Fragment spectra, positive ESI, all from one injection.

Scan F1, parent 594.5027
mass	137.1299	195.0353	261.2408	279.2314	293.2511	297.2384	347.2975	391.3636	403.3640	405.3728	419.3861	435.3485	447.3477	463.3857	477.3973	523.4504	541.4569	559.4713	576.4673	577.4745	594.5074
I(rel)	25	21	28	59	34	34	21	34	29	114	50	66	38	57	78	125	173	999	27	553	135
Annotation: C36H68NO5+; most likely C36H64O5 as [M+NH4]+. No structure assigned. Eluted at 197 s.
Assigned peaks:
  m/z 279.2314 C18H31O2+
  m/z 405.3728 C27H49O2+
  m/z 435.3485 C27H47O4+
  m/z 477.3973 C30H53O4+
  m/z 523.4504 C36H59O2+ (loss of H9NO3)
  m/z 559.4713 C36H63O4+ (loss of H2O + NH3)
  m/z 594.5074 C36H68NO5+ precursor

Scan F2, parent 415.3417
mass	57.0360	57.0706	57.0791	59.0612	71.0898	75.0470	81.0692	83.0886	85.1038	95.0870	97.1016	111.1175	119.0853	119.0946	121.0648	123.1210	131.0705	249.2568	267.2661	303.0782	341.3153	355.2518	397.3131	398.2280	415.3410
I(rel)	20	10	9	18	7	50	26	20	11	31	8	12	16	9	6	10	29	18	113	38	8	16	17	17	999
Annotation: Ion formula probably C24H47O5+. A better scan would help confirm this. Eluted at 204 s.

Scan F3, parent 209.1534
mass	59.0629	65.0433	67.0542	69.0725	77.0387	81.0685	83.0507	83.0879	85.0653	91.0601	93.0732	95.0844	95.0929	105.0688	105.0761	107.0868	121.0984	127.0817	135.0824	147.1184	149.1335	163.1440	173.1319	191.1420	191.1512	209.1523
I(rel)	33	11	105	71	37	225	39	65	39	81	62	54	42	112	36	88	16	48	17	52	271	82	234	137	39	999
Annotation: Neutral losses: C2H4O2 to 149.1335. Low-mass fragments fit 149.1335 C11H17+, 107.0868 C8H11+, 77.0387 C6H5+, 67.0542 C5H7+. Eluted at 191 s.

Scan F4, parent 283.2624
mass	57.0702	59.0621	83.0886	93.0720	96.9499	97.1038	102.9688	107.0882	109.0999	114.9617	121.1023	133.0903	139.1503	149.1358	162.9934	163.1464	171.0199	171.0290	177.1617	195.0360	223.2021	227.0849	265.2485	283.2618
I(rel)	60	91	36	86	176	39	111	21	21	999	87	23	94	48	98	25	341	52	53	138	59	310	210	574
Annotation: The ion is C18H35O2+. Possibly formed in the source. Much of the strong signal is not assigned to this ion. Eluted at 191 s.

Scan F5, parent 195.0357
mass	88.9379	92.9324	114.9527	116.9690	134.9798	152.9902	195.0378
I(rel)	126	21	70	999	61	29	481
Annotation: Likely inorganic or metal-containing ion. Eluted at 196 s.

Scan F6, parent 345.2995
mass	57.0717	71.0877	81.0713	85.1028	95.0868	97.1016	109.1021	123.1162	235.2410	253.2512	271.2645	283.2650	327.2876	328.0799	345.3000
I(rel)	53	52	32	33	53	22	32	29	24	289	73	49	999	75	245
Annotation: The ion is C20H41O4+. A better scan would help confirm this. Eluted at 194 s.

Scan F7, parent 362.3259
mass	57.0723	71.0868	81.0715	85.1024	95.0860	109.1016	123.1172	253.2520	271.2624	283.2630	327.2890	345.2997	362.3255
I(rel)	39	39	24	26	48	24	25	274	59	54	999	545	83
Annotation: Probably MG 17:0, C20H40O4, as [M+NH4]+. Eluted at 194 s.
Assigned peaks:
  m/z 95.0860 C7H11+
  m/z 253.2520 C17H33O+
  m/z 271.2624 C17H35O2+ (loss of C3H9NO2)
  m/z 283.2630 C18H35O2+ (loss of C2H9NO2)
  m/z 327.2890 C20H39O3+ (loss of H2O + NH3)
  m/z 345.2997 C20H41O4+ (loss of NH3)
  m/z 362.3255 C20H44NO4+ precursor

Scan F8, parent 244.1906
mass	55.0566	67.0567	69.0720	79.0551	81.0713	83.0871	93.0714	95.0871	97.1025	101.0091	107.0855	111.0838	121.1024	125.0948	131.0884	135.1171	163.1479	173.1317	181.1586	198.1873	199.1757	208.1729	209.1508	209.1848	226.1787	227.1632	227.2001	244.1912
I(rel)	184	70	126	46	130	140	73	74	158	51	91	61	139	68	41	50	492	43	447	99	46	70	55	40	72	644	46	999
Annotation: The ion is C13H26NO3+. A better scan would help confirm this. Eluted at 201 s.
Assigned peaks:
  m/z 79.0551 C6H7+
  m/z 97.1025 C7H13+
  m/z 107.0855 C8H11+
  m/z 121.1024 C9H13+
  m/z 135.1171 C10H15+
  m/z 163.1479 C12H19+ (loss of CH7NO3)
  m/z 173.1317 C13H17+ (loss of H9NO3)
  m/z 181.1586 C12H21O+ (loss of CH5NO2)
  m/z 227.1632 C13H23O3+ (loss of NH3)
  m/z 244.1912 C13H26NO3+ precursor

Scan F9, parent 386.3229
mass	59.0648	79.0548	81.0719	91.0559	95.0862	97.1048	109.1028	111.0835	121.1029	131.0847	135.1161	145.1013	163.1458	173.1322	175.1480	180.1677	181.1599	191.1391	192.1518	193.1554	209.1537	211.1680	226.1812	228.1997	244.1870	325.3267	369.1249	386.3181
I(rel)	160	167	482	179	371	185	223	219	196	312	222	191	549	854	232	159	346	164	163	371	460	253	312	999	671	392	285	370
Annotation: Low-mass fragments fit 145.1013 C11H13+, 95.0862 C7H11+, 79.0548 C6H7+. Eluted at 192 s.

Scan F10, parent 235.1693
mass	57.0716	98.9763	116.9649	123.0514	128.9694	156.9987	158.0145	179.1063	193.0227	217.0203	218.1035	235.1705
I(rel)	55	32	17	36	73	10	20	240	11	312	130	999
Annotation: Ion formula probably C15H23O2+. A better scan would help confirm this. Eluted at 201 s.

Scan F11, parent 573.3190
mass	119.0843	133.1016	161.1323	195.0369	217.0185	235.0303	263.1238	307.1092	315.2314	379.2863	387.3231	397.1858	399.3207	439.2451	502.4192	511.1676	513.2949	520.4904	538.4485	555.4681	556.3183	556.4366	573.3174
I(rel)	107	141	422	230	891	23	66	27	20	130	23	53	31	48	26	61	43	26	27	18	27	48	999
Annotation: Low-mass fragments fit 161.1323 C12H17+, 133.1016 C10H13+. Eluted at 192 s.

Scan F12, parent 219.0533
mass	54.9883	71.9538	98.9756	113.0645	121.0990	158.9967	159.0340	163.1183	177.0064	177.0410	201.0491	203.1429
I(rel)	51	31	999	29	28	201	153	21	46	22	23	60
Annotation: Likely metal adduct ion. Eluted at 193 s.

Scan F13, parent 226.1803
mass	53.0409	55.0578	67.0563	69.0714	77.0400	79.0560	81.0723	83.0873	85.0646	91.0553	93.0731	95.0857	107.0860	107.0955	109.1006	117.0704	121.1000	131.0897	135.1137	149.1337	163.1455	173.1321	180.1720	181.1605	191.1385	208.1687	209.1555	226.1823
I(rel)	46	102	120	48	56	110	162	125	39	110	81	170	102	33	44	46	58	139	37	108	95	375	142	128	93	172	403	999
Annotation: C13H24NO2+; most likely C13H23NO2 as [M+H]+. No structure assigned. A better scan would help confirm this. Eluted at 191 s.
Assigned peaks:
  m/z 85.0646 C5H9O+
  m/z 91.0553 C7H7+
  m/z 95.0857 C7H11+
  m/z 107.0860 C8H11+
  m/z 109.1006 C8H13+
  m/z 117.0704 C9H9+
  m/z 149.1337 C11H17+ (loss of C2H7NO2)
  m/z 173.1321 C13H17+ (loss of 2 H2O + NH3)
  m/z 208.1687 C13H22NO+ (loss of H2O)
  m/z 209.1555 C13H21O2+ (loss of NH3)
  m/z 226.1823 C13H24NO2+ precursor

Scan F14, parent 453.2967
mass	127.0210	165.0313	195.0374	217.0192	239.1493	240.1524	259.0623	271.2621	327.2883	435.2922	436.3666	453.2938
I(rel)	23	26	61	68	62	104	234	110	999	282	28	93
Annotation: C22H46O7P+; most likely C22H45O7P as [M+H]+. No structure assigned. Eluted at 199 s.
Assigned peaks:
  m/z 240.1524 C17H20O+•
  m/z 271.2621 C17H35O2+
  m/z 327.2883 C20H39O3+
  m/z 453.2938 C22H46O7P+ precursor
Ranked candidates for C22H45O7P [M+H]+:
  CCCCCCCCCCCCCCCCC(=O)OCC(O)COP(=O)(OC)OC (in silico) 16%
  other 84%

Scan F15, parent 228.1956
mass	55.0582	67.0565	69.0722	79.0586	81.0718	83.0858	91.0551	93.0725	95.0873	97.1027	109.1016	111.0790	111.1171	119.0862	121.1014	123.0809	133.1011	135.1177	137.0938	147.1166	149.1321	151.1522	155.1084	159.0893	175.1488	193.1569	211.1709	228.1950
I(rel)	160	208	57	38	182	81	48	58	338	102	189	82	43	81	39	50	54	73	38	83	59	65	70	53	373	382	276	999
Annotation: The ion is C13H26NO2+. Eluted at 188 s.

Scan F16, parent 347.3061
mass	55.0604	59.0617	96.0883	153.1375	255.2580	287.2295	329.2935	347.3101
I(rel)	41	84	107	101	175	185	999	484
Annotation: Ion formula probably C20H44O2P+. A better scan would help confirm this. Eluted at 198 s.

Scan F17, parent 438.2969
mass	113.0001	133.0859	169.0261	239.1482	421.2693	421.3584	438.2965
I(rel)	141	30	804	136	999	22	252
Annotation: Ion formula probably C21H45NO6P+. The call may need more than this one scan. Eluted at 204 s.

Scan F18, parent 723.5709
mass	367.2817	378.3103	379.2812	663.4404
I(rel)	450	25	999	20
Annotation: Tentative formulas, best first: C38H79N2O10+ (score 0.71, explains 94%). Top candidate: [M+NH4]+ of C38H75NO10. If C38H79N2O10+: fragment formulas: 379.2812 C18H39N2O6+, 367.2817 C17H39N2O6+. Eluted at 198 s.

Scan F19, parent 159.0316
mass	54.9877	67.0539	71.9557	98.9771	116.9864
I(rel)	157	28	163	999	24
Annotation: Likely inorganic or metal-containing ion. Eluted at 190 s.

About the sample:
Sample origin: Homo sapiens
Study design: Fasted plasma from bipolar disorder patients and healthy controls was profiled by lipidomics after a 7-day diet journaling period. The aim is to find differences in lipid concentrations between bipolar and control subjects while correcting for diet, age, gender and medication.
This injection: method: positive mode QTOF; clinical group: healthy control; material: fasted plasma
Study: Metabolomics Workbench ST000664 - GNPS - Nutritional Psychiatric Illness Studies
